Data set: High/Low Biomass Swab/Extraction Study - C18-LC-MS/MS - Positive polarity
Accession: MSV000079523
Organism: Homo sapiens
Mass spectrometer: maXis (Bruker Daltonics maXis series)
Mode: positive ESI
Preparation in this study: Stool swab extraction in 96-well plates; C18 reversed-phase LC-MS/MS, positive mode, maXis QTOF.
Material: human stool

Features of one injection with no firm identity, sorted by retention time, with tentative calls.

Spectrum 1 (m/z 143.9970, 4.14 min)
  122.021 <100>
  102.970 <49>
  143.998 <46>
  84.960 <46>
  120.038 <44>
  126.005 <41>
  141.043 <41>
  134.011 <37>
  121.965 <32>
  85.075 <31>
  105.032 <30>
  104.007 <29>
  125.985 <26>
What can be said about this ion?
Likely inorganic or metal-containing ion. This scan alone may not settle the call.

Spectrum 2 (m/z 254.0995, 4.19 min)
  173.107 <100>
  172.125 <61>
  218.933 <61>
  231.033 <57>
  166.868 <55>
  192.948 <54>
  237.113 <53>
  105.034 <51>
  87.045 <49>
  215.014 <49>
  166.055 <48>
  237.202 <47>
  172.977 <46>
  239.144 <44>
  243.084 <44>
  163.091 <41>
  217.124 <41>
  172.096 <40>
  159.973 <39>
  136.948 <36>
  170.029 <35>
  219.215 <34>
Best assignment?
Fragments with one fitting formula: 87.045 C4H7O2+.

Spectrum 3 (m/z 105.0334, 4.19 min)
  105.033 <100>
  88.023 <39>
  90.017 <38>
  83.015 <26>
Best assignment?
Tentative composition C7H5O+. This scan alone may not settle the call.

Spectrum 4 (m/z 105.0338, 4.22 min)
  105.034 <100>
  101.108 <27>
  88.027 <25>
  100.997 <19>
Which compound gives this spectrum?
Tentative composition C7H5O+. This scan alone may not settle the call.

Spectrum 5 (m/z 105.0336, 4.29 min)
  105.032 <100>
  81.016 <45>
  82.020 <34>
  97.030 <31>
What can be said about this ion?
Tentative composition C7H5O+. This scan alone may not settle the call. Some main peaks are unassigned, so the spectrum may be mixed.

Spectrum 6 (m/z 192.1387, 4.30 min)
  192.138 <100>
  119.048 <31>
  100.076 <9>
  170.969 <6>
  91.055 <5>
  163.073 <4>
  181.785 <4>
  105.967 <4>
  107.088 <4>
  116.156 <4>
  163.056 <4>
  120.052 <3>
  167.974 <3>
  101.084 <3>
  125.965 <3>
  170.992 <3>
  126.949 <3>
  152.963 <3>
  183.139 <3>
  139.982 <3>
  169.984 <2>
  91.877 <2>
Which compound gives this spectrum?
[M+H]+ of C12H17NO; a weak lead is DEET, CCN(CC)C(=O)c1cccc(C)c1 or something close to it. Likely class: Benzene and substituted derivatives.
Peak formulas, by exact mass: 91.055 C7H7+ | 100.076 C5H10NO+ (C7H8 lost) | 119.048 C8H7O+ (C4H11N lost) | 192.138 C12H18NO+ precursor
Ranked candidates for C12H17NO [M+H]+: DEET, CCN(CC)C(=O)c1cccc(C)c1: 0.32 | N,N-diethyl-2-methylbenzamide, CCN(CC)C(=O)c1ccccc1C: 0.04 | none of these: 0.64

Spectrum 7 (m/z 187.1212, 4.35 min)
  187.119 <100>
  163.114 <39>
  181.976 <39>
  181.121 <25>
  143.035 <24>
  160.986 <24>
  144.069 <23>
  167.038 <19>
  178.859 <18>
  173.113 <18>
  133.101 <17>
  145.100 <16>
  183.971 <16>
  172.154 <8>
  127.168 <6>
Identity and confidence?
Tentative composition C10H16N2Na+. Another ion of the same compound would help confirm this.

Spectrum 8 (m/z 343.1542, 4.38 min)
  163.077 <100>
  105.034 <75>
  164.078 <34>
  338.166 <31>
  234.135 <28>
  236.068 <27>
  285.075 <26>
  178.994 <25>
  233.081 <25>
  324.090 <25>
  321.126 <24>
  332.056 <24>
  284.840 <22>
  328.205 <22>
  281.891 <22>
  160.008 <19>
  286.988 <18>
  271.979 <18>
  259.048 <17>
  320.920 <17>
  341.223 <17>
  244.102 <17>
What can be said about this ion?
Tentative composition C20H23O5+. Some main peaks are unassigned, so the spectrum may be mixed.

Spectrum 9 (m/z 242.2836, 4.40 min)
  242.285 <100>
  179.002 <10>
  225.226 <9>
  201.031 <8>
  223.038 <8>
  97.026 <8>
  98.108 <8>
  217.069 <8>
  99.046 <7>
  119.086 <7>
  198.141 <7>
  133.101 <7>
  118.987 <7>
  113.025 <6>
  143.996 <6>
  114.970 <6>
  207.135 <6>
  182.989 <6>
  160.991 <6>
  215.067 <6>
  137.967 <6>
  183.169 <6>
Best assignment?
Tentative composition C16H36N+. This scan alone may not settle the call.

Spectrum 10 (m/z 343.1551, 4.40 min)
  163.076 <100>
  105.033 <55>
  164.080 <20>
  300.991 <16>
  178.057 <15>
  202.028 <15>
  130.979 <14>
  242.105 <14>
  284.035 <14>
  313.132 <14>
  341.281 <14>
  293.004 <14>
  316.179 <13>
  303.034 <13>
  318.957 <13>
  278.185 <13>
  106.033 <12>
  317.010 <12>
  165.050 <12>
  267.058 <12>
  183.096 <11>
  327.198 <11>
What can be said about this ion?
[M+H]+ of C20H22O5; a weak lead is Di(propylene glycol) dibenzoate, CC(COCC(C)OC(=O)c1ccccc1)OC(=O)c1ccccc1 or something close to it. Some main peaks are unassigned, so the spectrum may be mixed.

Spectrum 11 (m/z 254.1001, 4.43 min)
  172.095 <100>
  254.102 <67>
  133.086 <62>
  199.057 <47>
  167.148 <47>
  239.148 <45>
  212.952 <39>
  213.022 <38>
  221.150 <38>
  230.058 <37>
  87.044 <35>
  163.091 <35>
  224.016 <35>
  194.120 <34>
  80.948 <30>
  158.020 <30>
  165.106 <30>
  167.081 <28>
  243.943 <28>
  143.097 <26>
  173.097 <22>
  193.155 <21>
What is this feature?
Tentative composition C10H17NNaO5+. This scan alone may not settle the call. Some main peaks are unassigned, so the spectrum may be mixed.

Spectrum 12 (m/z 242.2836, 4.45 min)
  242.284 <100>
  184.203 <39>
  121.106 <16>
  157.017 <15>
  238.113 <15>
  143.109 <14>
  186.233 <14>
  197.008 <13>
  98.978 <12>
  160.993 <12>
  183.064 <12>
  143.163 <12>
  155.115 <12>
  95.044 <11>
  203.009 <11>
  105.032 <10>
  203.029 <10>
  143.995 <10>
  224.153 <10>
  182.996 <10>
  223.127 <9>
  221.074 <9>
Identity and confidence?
Tentative composition C16H36N+. This scan alone may not settle the call. Some main peaks are unassigned, so the spectrum may be mixed.

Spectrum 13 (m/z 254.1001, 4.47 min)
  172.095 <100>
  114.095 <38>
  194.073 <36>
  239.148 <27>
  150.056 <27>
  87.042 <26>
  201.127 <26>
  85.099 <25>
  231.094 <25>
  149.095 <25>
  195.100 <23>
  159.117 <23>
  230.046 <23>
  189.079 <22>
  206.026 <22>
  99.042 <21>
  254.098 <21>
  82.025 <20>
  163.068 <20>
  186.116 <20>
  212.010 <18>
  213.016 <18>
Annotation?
Tentative composition C10H17NNaO5+. This scan alone may not settle the call. Some main peaks are unassigned, so the spectrum may be mixed.

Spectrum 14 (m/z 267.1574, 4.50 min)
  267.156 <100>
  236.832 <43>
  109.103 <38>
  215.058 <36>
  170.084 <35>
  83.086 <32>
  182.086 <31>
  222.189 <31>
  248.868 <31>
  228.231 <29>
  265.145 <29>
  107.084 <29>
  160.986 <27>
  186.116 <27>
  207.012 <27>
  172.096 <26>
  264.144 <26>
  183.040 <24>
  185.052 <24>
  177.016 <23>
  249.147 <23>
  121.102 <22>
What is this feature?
Losses from the precursor: H2O to 249.147. Fragments with one fitting formula: 121.102 C9H13+, 83.086 C6H11+.

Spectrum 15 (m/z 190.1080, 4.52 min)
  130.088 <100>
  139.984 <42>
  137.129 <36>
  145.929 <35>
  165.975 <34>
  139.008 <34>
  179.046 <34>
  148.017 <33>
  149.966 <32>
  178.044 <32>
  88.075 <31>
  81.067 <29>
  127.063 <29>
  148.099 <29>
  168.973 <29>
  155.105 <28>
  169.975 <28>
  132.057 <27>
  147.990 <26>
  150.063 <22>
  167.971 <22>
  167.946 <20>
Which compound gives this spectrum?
Tentative composition C8H16NO4+. This scan alone may not settle the call. Some main peaks are unassigned, so the spectrum may be mixed.

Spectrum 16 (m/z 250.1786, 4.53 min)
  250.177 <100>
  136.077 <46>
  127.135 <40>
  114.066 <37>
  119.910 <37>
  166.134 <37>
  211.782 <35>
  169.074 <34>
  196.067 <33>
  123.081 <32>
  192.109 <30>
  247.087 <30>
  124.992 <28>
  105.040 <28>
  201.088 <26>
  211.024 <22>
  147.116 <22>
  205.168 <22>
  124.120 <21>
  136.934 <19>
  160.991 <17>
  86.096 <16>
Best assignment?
Tentative composition C13H25NNaO2+. Another ion of the same compound would help confirm this.

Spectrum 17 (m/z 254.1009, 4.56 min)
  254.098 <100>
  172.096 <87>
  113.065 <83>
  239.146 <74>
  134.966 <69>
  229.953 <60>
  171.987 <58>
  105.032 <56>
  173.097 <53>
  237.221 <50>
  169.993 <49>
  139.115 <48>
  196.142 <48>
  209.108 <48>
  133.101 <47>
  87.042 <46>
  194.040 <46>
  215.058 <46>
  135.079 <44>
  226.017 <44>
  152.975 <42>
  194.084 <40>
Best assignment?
Tentative composition C10H17NNaO5+. This scan alone may not settle the call. Some main peaks are unassigned, so the spectrum may be mixed.

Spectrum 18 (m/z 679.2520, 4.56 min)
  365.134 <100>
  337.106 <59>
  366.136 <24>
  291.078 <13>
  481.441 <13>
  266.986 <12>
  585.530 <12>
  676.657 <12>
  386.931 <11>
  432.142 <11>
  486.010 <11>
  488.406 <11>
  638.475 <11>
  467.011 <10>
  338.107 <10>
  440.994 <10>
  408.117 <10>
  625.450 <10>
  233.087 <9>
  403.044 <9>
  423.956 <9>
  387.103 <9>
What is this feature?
Unassigned.

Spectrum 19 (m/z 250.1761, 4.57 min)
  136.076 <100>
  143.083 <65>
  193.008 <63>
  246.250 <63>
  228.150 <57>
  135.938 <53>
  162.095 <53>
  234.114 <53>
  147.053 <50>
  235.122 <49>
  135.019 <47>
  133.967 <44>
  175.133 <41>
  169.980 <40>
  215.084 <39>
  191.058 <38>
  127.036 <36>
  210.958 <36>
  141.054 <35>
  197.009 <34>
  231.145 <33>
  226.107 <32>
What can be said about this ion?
Tentative composition C13H25NNaO2+. Another ion of the same compound would help confirm this. Some main peaks are unassigned, so the spectrum may be mixed.

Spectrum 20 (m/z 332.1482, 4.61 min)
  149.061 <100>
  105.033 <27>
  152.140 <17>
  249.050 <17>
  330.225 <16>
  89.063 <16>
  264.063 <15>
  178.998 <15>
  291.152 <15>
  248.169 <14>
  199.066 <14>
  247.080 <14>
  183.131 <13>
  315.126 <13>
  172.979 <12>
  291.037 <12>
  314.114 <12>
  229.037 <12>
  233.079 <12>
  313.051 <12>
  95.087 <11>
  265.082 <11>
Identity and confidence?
Tentative composition C18H22NO5+. This scan alone may not settle the call. Some main peaks are unassigned, so the spectrum may be mixed.

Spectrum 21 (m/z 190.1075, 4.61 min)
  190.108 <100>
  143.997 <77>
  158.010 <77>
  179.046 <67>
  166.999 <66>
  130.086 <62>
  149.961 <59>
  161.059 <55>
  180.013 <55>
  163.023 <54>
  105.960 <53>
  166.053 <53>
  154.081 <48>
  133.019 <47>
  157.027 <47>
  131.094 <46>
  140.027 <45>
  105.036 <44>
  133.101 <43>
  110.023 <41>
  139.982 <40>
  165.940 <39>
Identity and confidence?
Tentative composition C8H16NO4+. This scan alone may not settle the call. Some main peaks are unassigned, so the spectrum may be mixed.

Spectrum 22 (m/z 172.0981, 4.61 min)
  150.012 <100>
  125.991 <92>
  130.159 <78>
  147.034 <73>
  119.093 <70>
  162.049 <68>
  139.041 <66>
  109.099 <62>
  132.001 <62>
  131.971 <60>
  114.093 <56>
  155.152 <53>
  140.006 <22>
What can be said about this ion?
Fragments with one fitting formula: 114.093 C6H12NO+.
